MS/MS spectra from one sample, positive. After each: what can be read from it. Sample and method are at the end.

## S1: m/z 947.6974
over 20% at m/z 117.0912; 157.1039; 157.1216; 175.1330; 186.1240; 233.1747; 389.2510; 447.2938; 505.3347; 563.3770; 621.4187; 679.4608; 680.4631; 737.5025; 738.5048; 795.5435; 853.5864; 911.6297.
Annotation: Small ions: 117.0912 C6H13O2+. tR 11.4 min.

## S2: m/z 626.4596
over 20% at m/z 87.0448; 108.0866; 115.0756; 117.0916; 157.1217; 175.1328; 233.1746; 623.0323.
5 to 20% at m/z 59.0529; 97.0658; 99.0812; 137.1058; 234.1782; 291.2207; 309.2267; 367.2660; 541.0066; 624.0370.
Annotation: Small ions: 117.0916 C6H13O2+, 115.0756 C6H11O2+, 99.0812 C6H11O+, 87.0448 C4H7O2+. tR 11.3 min.

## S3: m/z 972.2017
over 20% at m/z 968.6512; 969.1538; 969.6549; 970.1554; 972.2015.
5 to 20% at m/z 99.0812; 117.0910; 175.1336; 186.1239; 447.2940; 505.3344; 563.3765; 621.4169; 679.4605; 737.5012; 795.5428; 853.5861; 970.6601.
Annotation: Small ions: 117.0910 C6H13O2+, 99.0812 C6H11O+. tR 11.4 min.

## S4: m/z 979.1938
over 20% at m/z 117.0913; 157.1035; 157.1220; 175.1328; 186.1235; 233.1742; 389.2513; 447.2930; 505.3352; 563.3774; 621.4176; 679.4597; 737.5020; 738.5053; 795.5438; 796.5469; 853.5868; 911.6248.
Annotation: Small ions: 117.0913 C6H13O2+. tR 11.5 min.

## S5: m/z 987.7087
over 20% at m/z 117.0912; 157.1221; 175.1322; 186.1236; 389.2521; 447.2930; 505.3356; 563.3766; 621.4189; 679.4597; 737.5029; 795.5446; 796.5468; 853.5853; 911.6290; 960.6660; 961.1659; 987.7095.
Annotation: Small ions: 117.0912 C6H13O2+. tR 11.5 min.

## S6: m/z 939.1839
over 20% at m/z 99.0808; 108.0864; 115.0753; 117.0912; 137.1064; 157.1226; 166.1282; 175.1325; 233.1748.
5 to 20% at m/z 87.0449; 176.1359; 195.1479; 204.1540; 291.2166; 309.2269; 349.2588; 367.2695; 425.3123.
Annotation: Small ions: 157.1226 C9H17O2+, 117.0912 C6H13O2+, 99.0808 C6H11O+. tR 11.4 min.

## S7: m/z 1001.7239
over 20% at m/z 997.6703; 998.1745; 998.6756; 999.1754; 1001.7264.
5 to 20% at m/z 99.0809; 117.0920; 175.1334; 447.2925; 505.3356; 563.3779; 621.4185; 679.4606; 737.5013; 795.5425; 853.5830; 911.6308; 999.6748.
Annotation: Small ions: 99.0809 C6H11O+. tR 11.6 min.

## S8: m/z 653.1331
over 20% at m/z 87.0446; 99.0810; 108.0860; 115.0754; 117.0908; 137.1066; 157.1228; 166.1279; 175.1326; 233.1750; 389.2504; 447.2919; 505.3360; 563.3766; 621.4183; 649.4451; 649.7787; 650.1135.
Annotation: Small ions: 157.1228 C9H17O2+, 137.1066 C8H13N2+, 115.0754 C6H11O2+, 99.0810 C6H11O+, 87.0446 C4H7O2+. tR 11.5 min.

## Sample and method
Source given for the study: food fermentation metagenome
Mass spectrometer: maXis
Preparation in this study: Standard ethanol extraction; C18 reversed-phase UHPLC, Bruker maXis Impact QTOF, positive polarity LC-MS/MS.
Method: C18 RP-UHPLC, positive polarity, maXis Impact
Material: Belgian Abbey Yeast
Extract: ethanol
Food category: Yeast
Data set: GFOP - Food - Plate18 fermentedLQ
